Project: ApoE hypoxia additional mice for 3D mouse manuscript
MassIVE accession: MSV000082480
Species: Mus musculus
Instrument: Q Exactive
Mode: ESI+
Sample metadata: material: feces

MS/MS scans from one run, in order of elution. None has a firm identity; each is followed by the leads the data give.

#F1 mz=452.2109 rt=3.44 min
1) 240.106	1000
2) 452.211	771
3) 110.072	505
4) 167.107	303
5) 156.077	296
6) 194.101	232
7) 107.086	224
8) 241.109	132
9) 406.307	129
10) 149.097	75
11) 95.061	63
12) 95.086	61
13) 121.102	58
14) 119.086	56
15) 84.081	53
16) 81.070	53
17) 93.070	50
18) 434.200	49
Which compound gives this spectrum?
Fragments with one fitting formula: 156.077 C6H10N3O2+, 149.097 C10H13O+, 119.086 C9H11+, 110.072 C5H8N3+, 107.086 C8H11+, 95.086 C7H11+, 95.061 C5H7N2+, 93.070 C7H9+, 84.081 C5H10N+, 81.070 C6H9+. Formula: undetermined. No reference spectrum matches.

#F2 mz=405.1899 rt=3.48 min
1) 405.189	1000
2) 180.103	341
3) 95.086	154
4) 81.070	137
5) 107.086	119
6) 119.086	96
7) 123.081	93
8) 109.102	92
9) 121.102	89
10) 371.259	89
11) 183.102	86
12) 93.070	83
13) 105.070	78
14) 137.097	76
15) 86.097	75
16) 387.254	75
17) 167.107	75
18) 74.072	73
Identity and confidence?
Fragments with one fitting formula: 137.097 C9H13O+, 123.081 C8H11O+, 119.086 C9H11+, 109.102 C8H13+, 107.086 C8H11+, 105.070 C8H9+, 95.086 C7H11+, 93.070 C7H9+, 86.097 C5H12N+, 81.070 C6H9+, 74.072 C2H8N3+. Formula: undetermined. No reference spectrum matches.

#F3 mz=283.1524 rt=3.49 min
1) 193.087	1000
2) 283.152	827 = precursor
3) 95.086	208 = C7H11+ (C6H13NaO5 lost)
4) 81.070	189 = C6H9+
5) 107.049	178 = C7H7O+ (C6H17NaO4 lost)
6) 109.102	163 = C8H13+ (C5H11NaO5 lost)
7) 133.065	136 = C9H9O+ (C4H15NaO4 lost)
8) 121.102	125
9) 107.086	122 = C8H11+ (C5H13NaO5 lost)
10) 105.070	121 = C8H9+ (C5H15NaO5 lost)
11) 93.070	113 = C7H9+ (C6H15NaO5 lost)
12) 239.180	112
13) 171.081	111
14) 165.091	110 = C10H13O2+ (C3H11NaO3 lost)
15) 119.086	107 = C9H11+ (C4H13NaO5 lost)
16) 194.090	107
17) 247.170	106
18) 85.065	95 = C5H9O+ (C8H15NaO4 lost)
What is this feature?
C13H24NaO5+; most likely C13H24O5 as [M+Na]+. No structure assigned. Another ion of the same compound would help confirm this. Estimated probability 0.92.

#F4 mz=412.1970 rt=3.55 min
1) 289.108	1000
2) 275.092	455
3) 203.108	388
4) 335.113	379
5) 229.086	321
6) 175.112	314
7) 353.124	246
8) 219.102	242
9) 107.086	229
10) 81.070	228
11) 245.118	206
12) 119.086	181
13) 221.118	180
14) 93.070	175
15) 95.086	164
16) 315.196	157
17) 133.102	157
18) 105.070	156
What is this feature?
Losses from the precursor: C3H9N to 353.124. Fragments with one fitting formula: 133.102 C10H13+, 119.086 C9H11+, 107.086 C8H11+, 105.070 C8H9+, 95.086 C7H11+, 93.070 C7H9+, 81.070 C6H9+. Formula: undetermined. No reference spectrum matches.

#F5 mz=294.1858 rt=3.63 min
1) 58.066	1000 = C3H8N+
2) 81.070	251 = C6H9+
3) 95.086	239 = C7H11+ (C13H13NO lost)
4) 277.217	214
5) 107.086	197 = C8H11+ (C12H13NO lost)
6) 67.055	193 = C5H7+
7) 121.102	192
8) 71.086	159 = C5H11+
9) 151.112	156 = C10H15O+ (C10H9N lost)
10) 93.070	155 = C7H9+
11) 99.081	151 = C6H11O+ (C14H13N lost)
12) 109.102	150 = C8H13+ (C12H11NO lost)
13) 135.117	149 = C10H15+ (C10H9NO lost)
14) 133.102	140 = C10H13+ (C10H11NO lost)
15) 125.097	132 = C8H13O+ (C12H11N lost)
16) 69.070	128 = C5H9+
17) 79.055	126 = C6H7+
18) 83.086	122 = C6H11+
What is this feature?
Best ion formula, uncertain: C20H24NO+. Another ion of the same compound would help confirm this. Estimated probability 0.77.

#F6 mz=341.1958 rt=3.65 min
1) 137.097	1000 = C9H13O+
2) 95.086	709 = C7H11+
3) 81.070	684 = C6H9+
4) 323.186	656 = C18H27O5+ (H2O lost)
5) 109.102	620 = C8H13+
6) 277.181	620 = C17H25O3+ (CH2O2 + H2O lost)
7) 111.081	536 = C7H11O+
8) 74.072	476
9) 214.181	474
10) 244.043	468
11) 93.070	466 = C7H9+
12) 107.086	444 = C8H11+
13) 259.170	422 = C17H23O2+ (CH6O4 lost)
14) 121.102	382
15) 272.038	374
16) 161.133	372 = C12H17+ (C6H12O6 lost)
17) 119.086	370 = C9H11+
18) 69.070	370 = C5H9+
Identity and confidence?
Best ion formula, uncertain: C18H29O6+. Estimated probability 0.89.

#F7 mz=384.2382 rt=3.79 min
1) 257.190	1000 = C18H25O+ (C2H9NO5 lost)
2) 349.202	605 = C20H29O5+ (H2O + NH3 lost)
3) 303.196	414 = C19H27O3+ (CH7NO3 lost)
4) 331.191	408 = C20H27O4+ (2 H2O + NH3 lost)
5) 285.186	343 = C19H25O2+ (CH9NO4 lost)
6) 167.107	307 = C10H15O2+
7) 321.207	297 = C19H29O4+ (CH5NO2 lost)
8) 258.194	234
9) 72.081	198
10) 107.086	192 = C8H11+
11) 171.066	186 = C8H11O4+
12) 171.117	160 = C13H15+
13) 305.175	158 = C18H25O4+ (C2H9NO2 lost)
14) 121.102	158
15) 350.205	152
16) 313.180	146 = C20H25O3+ (H9NO3 lost)
17) 189.092	142 = C12H13O2+ (C8H21NO4 lost)
18) 95.086	125 = C7H11+
What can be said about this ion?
C20H34NO6+; most likely C20H30O6 as [M+NH4]+. No structure assigned. Estimated probability 0.87.

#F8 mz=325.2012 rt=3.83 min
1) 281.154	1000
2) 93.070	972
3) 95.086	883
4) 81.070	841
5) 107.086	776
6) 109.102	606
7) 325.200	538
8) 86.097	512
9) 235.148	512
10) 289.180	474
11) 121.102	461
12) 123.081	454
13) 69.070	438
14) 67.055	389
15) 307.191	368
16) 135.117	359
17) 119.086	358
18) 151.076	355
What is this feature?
Losses from the precursor: H2O to 307.191, 2 H2O to 289.180. Fragments with one fitting formula: 135.117 C10H15+, 123.081 C8H11O+, 119.086 C9H11+, 109.102 C8H13+, 107.086 C8H11+, 95.086 C7H11+, 93.070 C7H9+, 86.097 C5H12N+, 81.070 C6H9+, 69.070 C5H9+, 67.055 C5H7+. Formula: undetermined. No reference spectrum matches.

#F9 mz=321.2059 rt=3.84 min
1) 91.054	1000 = C7H7+
2) 107.086	633 = C8H11+
3) 95.086	578 = C7H11+
4) 167.107	520 = C10H15O2+ (C9H14O2 lost)
5) 151.112	487 = C10H15O+ (C9H14O3 lost)
6) 81.070	475 = C6H9+
7) 109.102	447 = C8H13+
8) 121.102	446
9) 257.190	438 = C18H25O+ (CH2O2 + H2O lost)
10) 228.233	400
11) 259.170	387 = C17H23O2+ (C2H6O2 lost)
12) 119.086	367 = C9H11+
13) 93.070	350 = C7H9+
14) 58.066	336
15) 147.117	329 = C11H15+ (C8H14O4 lost)
16) 149.097	328 = C10H13O+ (C9H16O3 lost)
17) 123.117	327 = C9H15+ (C10H14O4 lost)
18) 229.159	311 = C16H21O+ (C3H8O3 lost)
Which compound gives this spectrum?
Best ion formula, uncertain: C19H29O4+. Estimated probability 0.87.

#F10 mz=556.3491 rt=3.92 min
1) 297.185	1000 = C20H25O2+
2) 315.196	473
3) 211.149	414 = C16H19+
4) 251.180	287 = C19H23+
5) 298.189	245
6) 147.081	192 = C10H11O+
7) 275.165	146 = C17H23O3+
8) 269.191	137 = C19H25O+
9) 316.199	135
10) 107.086	134 = C8H11+
11) 145.102	121 = C11H13+
12) 229.159	115 = C16H21O+
13) 155.086	110 = C12H11+
14) 109.102	105 = C8H13+
15) 257.154	105 = C17H21O2+
16) 95.086	104 = C7H11+
17) 121.102	93
18) 195.118	84 = C15H15+
What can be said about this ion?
Best ion formula, uncertain: C29H50NO9+. Estimated probability 0.69.

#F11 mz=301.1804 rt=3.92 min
1) 243.150	1000
2) 257.190	734 = C18H25O+ (CO2 lost)
3) 255.175	685 = C18H23O+ (CH2O2 lost)
4) 109.102	439 = C8H13+ (C11H12O3 lost)
5) 171.117	341 = C13H15+ (C6H10O3 lost)
6) 95.086	325 = C7H11+
7) 133.102	319 = C10H13+ (C9H12O3 lost)
8) 255.211	276
9) 301.180	260 = precursor
10) 81.070	236 = C6H9+
11) 147.117	214 = C11H15+ (C8H10O3 lost)
12) 107.086	208 = C8H11+ (C11H14O3 lost)
13) 121.102	183
14) 173.133	182 = C13H17+ (C6H8O3 lost)
15) 93.070	172 = C7H9+
16) 161.096	167 = C11H13O+ (C8H12O2 lost)
17) 180.102	167
18) 105.070	162 = C8H9+ (C11H16O3 lost)
What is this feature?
Composition C19H25O3+; not identified further. Estimated probability 1.00.

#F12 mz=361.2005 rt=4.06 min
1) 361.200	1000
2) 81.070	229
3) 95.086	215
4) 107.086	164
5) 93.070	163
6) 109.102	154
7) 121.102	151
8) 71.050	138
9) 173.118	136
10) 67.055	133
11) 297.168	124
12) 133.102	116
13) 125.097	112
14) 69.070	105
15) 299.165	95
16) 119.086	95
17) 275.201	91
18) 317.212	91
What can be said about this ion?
Losses from the precursor: CO2 to 317.212, C3H2O3 to 275.201. Fragments with one fitting formula: 173.118 C9H17O3+, 133.102 C10H13+, 125.097 C8H13O+, 119.086 C9H11+, 109.102 C8H13+, 107.086 C8H11+, 95.086 C7H11+, 93.070 C7H9+, 81.070 C6H9+, 71.050 C4H7O+, 69.070 C5H9+, 67.055 C5H7+. Formula: undetermined. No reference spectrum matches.

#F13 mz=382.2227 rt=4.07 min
1) 257.190	1000 = C18H25O+ (C2H7NO5 lost)
2) 255.175	917 = C18H23O+ (C2H9NO5 lost)
3) 301.180	548 = C19H25O3+ (CH7NO3 lost)
4) 193.123	439 = C12H17O2+ (C8H15NO4 lost)
5) 329.175	368 = C20H25O4+ (2 H2O + NH3 lost)
6) 319.191	298 = C19H27O4+ (CH5NO2 lost)
7) 273.185	243 = C18H25O2+ (C2H7NO4 lost)
8) 258.194	231
9) 147.117	211 = C11H15+
10) 347.186	203 = C20H27O5+ (H2O + NH3 lost)
11) 303.196	199 = C19H27O3+ (CH5NO3 lost)
12) 256.178	199
13) 81.070	197 = C6H9+
14) 72.081	195
15) 365.317	183
16) 107.086	175 = C8H11+
17) 167.107	170 = C10H15O2+
18) 227.180	163 = C17H23+ (C3H9NO6 lost)
Which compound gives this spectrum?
C20H32NO6+; most likely C20H28O6 as [M+NH4]+. No structure assigned. Estimated probability 0.90.

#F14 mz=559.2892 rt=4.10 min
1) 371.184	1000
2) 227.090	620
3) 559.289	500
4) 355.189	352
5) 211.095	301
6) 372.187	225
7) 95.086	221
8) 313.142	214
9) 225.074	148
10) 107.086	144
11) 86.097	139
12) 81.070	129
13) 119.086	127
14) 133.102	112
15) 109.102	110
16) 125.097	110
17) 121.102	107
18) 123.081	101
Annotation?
Fragments with one fitting formula: 133.102 C10H13+, 125.097 C8H13O+, 123.081 C8H11O+, 119.086 C9H11+, 109.102 C8H13+, 107.086 C8H11+, 95.086 C7H11+, 86.097 C5H12N+, 81.070 C6H9+. Formula: undetermined. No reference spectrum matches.

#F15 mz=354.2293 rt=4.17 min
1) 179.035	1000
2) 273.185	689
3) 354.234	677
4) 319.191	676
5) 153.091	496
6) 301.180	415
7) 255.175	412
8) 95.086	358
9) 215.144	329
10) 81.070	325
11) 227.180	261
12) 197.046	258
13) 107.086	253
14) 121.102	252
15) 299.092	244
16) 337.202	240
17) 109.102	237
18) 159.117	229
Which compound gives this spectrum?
Ranked ion formulas (unconfirmed): C19H32NO5+, score 0.55. The first would be C19H28O5 as [M+NH4]+. Under C19H32NO5+: peaks explained: 337.202 C19H29O5+, 319.191 C19H27O4+, 301.180 C19H25O3+, 273.185 C18H25O2+, 255.175 C18H23O+, 227.180 C17H23+, 197.046 C9H9O5+, 179.035 C9H7O4+, 159.117 C12H15+, 153.091 C9H13O2+, 109.102 C8H13+, 107.086 C8H11+, 95.086 C7H11+, 81.070 C6H9+. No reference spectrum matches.

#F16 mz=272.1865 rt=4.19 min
1) 195.139	1000 = C12H19O2+ (C2H7NO2 lost)
2) 255.160	550 = C14H23O4+ (NH3 lost)
3) 95.086	161 = C7H11+ (C7H15NO4 lost)
4) 109.102	159 = C8H13+ (C6H13NO4 lost)
5) 227.144	158
6) 81.070	148 = C6H9+ (C8H17NO4 lost)
7) 119.086	127 = C9H11+ (C5H15NO4 lost)
8) 196.142	111
9) 105.070	109 = C8H9+ (C6H17NO4 lost)
10) 227.180	109
11) 145.102	108 = C11H13+ (C3H13NO4 lost)
12) 240.103	94
13) 93.070	92 = C7H9+ (C7H17NO4 lost)
14) 107.086	90 = C8H11+ (C6H15NO4 lost)
15) 157.102	89 = C12H13+ (C2H13NO4 lost)
16) 256.163	87
17) 133.102	82 = C10H13+ (C4H13NO4 lost)
18) 139.076	80 = C8H11O2+ (C6H15NO2 lost)
Which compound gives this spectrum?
Best ion formula, uncertain: C14H26NO4+. Estimated probability 0.89.

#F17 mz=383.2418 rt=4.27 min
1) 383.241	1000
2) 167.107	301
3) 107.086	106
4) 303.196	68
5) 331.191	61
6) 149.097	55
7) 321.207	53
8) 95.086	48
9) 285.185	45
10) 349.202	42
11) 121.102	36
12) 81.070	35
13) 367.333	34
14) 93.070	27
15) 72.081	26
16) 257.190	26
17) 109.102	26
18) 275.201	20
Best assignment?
Fragments with one fitting formula: 149.097 C10H13O+, 109.102 C8H13+, 107.086 C8H11+, 95.086 C7H11+, 93.070 C7H9+, 81.070 C6H9+, 72.081 C4H10N+. Formula: undetermined. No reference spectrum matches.

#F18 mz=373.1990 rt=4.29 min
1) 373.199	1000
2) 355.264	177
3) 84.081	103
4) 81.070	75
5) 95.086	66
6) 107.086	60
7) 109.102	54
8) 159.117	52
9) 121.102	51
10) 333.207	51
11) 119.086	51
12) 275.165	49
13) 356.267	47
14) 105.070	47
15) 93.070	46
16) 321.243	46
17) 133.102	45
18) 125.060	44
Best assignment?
Fragments with one fitting formula: 159.117 C12H15+, 133.102 C10H13+, 125.060 C7H9O2+, 119.086 C9H11+, 109.102 C8H13+, 107.086 C8H11+, 105.070 C8H9+, 95.086 C7H11+, 93.070 C7H9+, 84.081 C5H10N+, 81.070 C6H9+. Formula: undetermined. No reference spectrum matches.

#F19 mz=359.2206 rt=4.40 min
1) 273.222	1000 = C19H29O+ (CH3NaO3 lost)
2) 319.227	784 = C20H31O3+ (HNaO lost)
3) 359.220	657 = precursor
4) 301.217	452 = C20H29O2+ (H3NaO2 lost)
5) 255.211	427 = C19H27+ (CH5NaO4 lost)
6) 109.102	338 = C8H13+
7) 147.117	230 = C11H15+
8) 95.086	226 = C7H11+
9) 133.102	223 = C10H13+
10) 81.070	204 = C6H9+
11) 123.117	203 = C9H15+
12) 151.112	171 = C10H15O+
13) 193.123	158 = C12H17O2+ (C8H15NaO2 lost)
14) 93.070	148 = C7H9+
15) 135.117	146 = C10H15+
16) 323.199	145
17) 121.102	141
18) 161.133	126 = C12H17+ (C8H15NaO4 lost)
What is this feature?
Best ion formula, uncertain: C20H32NaO4+. Estimated probability 0.78.
Possible structures for C20H32O4 [M+Na]+ (probability): Prostaglandin A1, CCCCCC(O)C=CC1C=CC(=O)C1CCCCCCC(=O)O 30%; something else 70%

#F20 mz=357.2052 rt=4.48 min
1) 357.204	1000 = precursor
2) 135.117	438 = C10H15+
3) 95.086	381 = C7H11+
4) 147.117	358 = C11H15+
5) 81.070	350 = C6H9+
6) 109.102	348 = C8H13+
7) 161.133	344 = C12H17+ (C8H13NaO4 lost)
8) 121.102	316
9) 215.180	290 = C16H23+ (C4H7NaO4 lost)
10) 107.086	271 = C8H11+
11) 133.102	249 = C10H13+
12) 149.133	240 = C11H17+
13) 247.170	200 = C16H23O2+ (C4H7NaO2 lost)
14) 119.086	196 = C9H11+
15) 93.070	187 = C7H9+
16) 175.149	168 = C13H19+ (C7H11NaO4 lost)
17) 105.070	145 = C8H9+
18) 67.055	136 = C5H7+
Best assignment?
C20H30NaO4+; most likely C20H30O4 as [M+Na]+. No structure assigned. Estimated probability 0.78.

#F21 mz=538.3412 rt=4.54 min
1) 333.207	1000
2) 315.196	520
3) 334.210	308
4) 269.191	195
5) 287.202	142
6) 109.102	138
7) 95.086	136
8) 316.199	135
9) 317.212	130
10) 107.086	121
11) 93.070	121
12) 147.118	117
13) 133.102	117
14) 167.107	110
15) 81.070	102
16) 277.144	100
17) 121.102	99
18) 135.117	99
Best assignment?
Fragments with one fitting formula: 147.118 C11H15+, 135.117 C10H15+, 133.102 C10H13+, 109.102 C8H13+, 107.086 C8H11+, 95.086 C7H11+, 93.070 C7H9+, 81.070 C6H9+. Formula: undetermined. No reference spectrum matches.

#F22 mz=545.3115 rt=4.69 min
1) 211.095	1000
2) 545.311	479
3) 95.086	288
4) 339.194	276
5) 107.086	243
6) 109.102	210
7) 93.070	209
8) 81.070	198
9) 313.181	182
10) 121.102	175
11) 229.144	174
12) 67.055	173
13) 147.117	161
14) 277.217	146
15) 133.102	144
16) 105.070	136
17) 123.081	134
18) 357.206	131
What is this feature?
Fragments with one fitting formula: 147.117 C11H15+, 133.102 C10H13+, 123.081 C8H11O+, 109.102 C8H13+, 107.086 C8H11+, 105.070 C8H9+, 95.086 C7H11+, 93.070 C7H9+, 81.070 C6H9+, 67.055 C5H7+. Formula: undetermined. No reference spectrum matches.

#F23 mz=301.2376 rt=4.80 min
1) 257.190	1000
2) 109.102	896 = C8H13+ (C9H20O4 lost)
3) 251.201	783 = C16H27O2+ (CH6O2 lost)
4) 95.086	733 = C7H11+
5) 255.211	725
6) 255.175	715
7) 81.070	576 = C6H9+
8) 133.102	526 = C10H13+ (C7H20O4 lost)
9) 121.102	497
10) 161.096	447 = C11H13O+ (C6H20O3 lost)
11) 123.117	370 = C9H15+ (C8H18O4 lost)
12) 67.055	368 = C5H7+
13) 173.133	338
14) 147.117	325 = C11H15+ (C6H18O4 lost)
15) 171.117	313
16) 135.117	310 = C10H15+ (C7H18O4 lost)
17) 107.086	270 = C8H11+ (C9H22O4 lost)
18) 233.190	254 = C16H25O+ (CH8O3 lost)
Annotation?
C17H33O4+; most likely C17H32O4 as [M+H]+. No structure assigned. Likely class: Fatty Acyls. Estimated probability 0.92.
Possible structures for C17H32O4 [M+H]+ (probability): methyl 16-hydroxy-9-oxohexadecanoate, COC(=O)CCCCCCCC(=O)CCCCCCCO 49%; methyl 16-hydroxy-8-oxohexadecanoate, COC(=O)CCCCCCC(=O)CCCCCCCCO 5%; something else 46%

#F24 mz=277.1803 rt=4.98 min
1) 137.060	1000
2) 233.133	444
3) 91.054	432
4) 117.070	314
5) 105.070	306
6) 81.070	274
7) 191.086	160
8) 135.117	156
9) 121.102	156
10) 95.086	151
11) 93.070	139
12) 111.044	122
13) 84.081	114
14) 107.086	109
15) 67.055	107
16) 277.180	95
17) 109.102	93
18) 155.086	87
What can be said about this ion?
Fragments with one fitting formula: 137.060 C8H9O2+, 135.117 C10H15+, 117.070 C9H9+, 111.044 C6H7O2+, 109.102 C8H13+, 107.086 C8H11+, 105.070 C8H9+, 95.086 C7H11+, 93.070 C7H9+, 91.054 C7H7+, 84.081 C5H10N+, 81.070 C6H9+, 67.055 C5H7+. Formula: undetermined. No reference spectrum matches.

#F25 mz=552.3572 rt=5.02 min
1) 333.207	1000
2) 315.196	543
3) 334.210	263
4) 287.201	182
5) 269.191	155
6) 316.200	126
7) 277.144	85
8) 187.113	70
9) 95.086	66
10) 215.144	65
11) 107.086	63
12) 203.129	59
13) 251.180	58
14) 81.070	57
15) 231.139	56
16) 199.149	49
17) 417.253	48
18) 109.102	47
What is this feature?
Fragments with one fitting formula: 107.086 C8H11+, 95.086 C7H11+, 81.070 C6H9+. Formula: undetermined. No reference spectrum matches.
